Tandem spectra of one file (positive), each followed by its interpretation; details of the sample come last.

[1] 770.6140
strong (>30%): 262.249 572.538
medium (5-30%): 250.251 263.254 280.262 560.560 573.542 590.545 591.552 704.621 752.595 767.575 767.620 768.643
The ion is C44H84NO9+. A better scan would help confirm this. Retention 11.8 min.

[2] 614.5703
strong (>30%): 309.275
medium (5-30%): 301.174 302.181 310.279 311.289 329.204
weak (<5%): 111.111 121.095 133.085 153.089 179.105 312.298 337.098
Ion formula probably C37H76NO5+. A better scan would help confirm this. Much of the strong signal is not assigned to this ion. Retention 11.9 min.

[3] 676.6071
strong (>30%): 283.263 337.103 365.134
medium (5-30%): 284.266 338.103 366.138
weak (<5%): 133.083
Ion formula probably C39H82NO7+. Retention 11.9 min.

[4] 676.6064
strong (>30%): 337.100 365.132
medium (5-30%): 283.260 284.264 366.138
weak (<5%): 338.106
Ion formula probably C39H82NO7+. Retention 12.0 min.

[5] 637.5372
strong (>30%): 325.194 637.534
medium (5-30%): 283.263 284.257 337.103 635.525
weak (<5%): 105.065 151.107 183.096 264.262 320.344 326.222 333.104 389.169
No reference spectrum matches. Formula: undetermined. Fragments with one fitting formula: 151.107 C5H15N2O3+, 105.065 C3H9N2O2+. Retention 12.1 min.

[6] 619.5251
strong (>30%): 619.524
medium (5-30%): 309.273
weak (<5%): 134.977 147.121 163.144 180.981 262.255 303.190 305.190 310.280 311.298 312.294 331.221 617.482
Ion formula probably C37H72NaO5+. This ion alone may not settle the call. Retention 12.2 min.

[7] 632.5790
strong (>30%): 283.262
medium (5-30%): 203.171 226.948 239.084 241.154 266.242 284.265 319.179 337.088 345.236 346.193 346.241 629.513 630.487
[M+NH4]+ of C37H74O6; a weak lead is CCCCCCCCCCCCCCCC(=O)OCCOCCOCCOCCOCCCCCCCCCCCCC or something close to it. A better scan would help confirm this. (p = 0.51). Retention 12.2 min.
Candidates for C37H74O6 [M+NH4]+, with the chance of each: CCCCCCCCCCCCCCCC(=O)OCCOCCOCCOCCOCCCCCCCCCCCCC 0.36; something else 0.64

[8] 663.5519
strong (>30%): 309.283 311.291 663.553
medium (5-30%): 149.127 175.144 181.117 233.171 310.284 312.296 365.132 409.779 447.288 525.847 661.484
Ion formula probably C41H75O6+. A better scan would help confirm this. Much of the strong signal is not assigned to this ion. Retention 12.3 min.

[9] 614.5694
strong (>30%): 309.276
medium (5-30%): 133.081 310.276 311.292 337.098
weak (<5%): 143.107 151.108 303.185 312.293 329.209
Ion formula probably C37H76NO5+. A better scan would help confirm this. Retention 12.5 min.

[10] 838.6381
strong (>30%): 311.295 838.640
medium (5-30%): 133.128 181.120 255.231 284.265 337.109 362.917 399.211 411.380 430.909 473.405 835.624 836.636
Ion formula probably C46H89NNaO10+. This ion alone may not settle the call. Retention 12.5 min.

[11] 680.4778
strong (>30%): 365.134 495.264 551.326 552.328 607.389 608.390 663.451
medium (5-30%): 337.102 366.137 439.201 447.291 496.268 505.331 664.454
Likely Tris(2,4-di-tert-butylphenyl)phosphate, CC(C)(C)c1ccc(OP(=O)(Oc2ccc(C(C)(C)C)cc2C(C)(C)C)Oc2ccc(C(C)(C)C)cc2C(C)(C)C)c(C(C)(C)C)c1 (C42H63O4P, [M+NH4]+). (p = 0.78). Retention 12.6 min.
Candidates for C42H63O4P [M+NH4]+, with the chance of each: Tris(2,4-di-tert-butylphenyl)phosphate, CC(C)(C)c1ccc(OP(=O)(Oc2ccc(C(C)(C)C)cc2C(C)(C)C)Oc2ccc(C(C)(C)C)cc2C(C)(C)C)c(C(C)(C)C)c1 0.78; something else 0.22

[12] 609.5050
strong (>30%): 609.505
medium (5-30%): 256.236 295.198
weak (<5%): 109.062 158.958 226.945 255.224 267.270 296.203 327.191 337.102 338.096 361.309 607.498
Ion formula probably C37H69O6+. A better scan would help confirm this. Retention 12.7 min.

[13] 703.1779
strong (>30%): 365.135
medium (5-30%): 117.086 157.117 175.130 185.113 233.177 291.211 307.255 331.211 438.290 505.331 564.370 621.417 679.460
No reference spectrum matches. Formula: undetermined. Retention 12.7 min.

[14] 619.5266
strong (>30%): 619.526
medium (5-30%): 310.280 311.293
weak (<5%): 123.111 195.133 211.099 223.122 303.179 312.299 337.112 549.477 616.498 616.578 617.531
Ion formula probably C39H71O5+. A better scan would help confirm this. Retention 12.7 min.

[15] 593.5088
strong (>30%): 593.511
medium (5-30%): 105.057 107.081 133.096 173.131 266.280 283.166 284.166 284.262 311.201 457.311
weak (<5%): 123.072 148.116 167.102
Ion formula probably C35H70NaO5+. This ion alone may not settle the call. Retention 12.7 min.

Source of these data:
Acquired on: maXis
Study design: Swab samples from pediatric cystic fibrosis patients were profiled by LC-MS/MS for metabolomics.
Run details: method: maXis LC-MS/MS; run type: blank
Title: Pediatric CF samples
Accession: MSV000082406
